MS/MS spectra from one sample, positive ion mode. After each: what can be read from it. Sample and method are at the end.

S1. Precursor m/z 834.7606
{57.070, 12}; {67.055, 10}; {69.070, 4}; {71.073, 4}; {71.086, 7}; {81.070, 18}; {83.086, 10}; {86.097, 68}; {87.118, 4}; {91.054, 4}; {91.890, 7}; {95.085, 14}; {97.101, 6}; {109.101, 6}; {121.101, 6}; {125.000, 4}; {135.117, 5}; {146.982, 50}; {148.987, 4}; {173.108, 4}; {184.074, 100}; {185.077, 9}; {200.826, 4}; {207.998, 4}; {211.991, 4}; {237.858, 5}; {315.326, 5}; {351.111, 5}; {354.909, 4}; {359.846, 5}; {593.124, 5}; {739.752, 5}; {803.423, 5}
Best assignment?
Low-mass fragments fit 135.117 C10H15+, 121.101 C9H13+, 109.101 C8H13+, 97.101 C7H13+, 95.085 C7H11+, 86.097 C5H12N+, 83.086 C6H11+, 81.070 C6H9+, 71.086 C5H11+, 67.055 C5H7+, 57.070 C4H9+. RT 8.1 min.

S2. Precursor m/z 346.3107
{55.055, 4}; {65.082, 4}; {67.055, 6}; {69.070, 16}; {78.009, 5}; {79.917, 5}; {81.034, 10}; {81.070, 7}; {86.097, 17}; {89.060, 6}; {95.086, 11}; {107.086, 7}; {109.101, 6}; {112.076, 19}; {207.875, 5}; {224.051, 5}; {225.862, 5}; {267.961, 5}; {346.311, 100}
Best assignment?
Ion formula probably C23H40NO+. Estimated probability 0.76. RT 7.1 min.
Peaks: m/z 55.055 C4H7+; m/z 67.055 C5H7+; m/z 69.070 C5H9+; m/z 81.034 C5H5O+; m/z 81.070 C6H9+; m/z 86.097 C5H12N+; m/z 95.086 C7H11+; m/z 107.086 C8H11+; m/z 109.101 C8H13+; m/z 112.076 C6H10NO+; m/z 346.311 C23H40NO+ (precursor)

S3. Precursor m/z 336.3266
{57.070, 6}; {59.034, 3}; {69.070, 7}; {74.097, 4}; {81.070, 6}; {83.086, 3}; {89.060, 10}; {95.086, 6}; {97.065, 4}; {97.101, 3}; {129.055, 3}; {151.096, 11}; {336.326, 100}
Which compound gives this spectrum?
Ion formula probably C22H42NO+. This spectrum alone may not be enough to confirm it. Estimated probability 0.68. RT 7.2 min.
Peaks: m/z 57.070 C4H9+; m/z 69.070 C5H9+; m/z 74.097 C4H12N+; m/z 81.070 C6H9+; m/z 83.086 C6H11+; m/z 95.086 C7H11+; m/z 97.065 C6H9O+; m/z 97.101 C7H13+; m/z 336.326 C22H42NO+ (precursor)

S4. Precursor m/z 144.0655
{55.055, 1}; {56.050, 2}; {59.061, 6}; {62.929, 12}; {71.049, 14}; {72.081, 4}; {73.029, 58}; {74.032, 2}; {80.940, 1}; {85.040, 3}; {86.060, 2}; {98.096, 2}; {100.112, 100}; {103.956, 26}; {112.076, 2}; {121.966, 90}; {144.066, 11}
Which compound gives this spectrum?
The ion is C6H10NO3+. This ion alone may not settle the call. Much of the strong signal is not assigned to this ion. RT 8.1 min.

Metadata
Source: Homo sapiens
Instrument: Q Exactive
Study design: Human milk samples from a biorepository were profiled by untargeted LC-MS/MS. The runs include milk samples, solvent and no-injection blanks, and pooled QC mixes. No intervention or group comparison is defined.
Material: human milk
